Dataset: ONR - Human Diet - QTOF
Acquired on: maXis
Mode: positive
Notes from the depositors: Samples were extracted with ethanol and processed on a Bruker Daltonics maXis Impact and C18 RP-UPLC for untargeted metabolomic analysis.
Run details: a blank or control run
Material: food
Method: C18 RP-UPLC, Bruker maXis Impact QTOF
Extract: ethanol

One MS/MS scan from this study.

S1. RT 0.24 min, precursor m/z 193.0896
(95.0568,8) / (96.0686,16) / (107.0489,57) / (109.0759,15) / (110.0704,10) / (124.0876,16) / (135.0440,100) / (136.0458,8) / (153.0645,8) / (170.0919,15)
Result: Formula: undetermined. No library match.
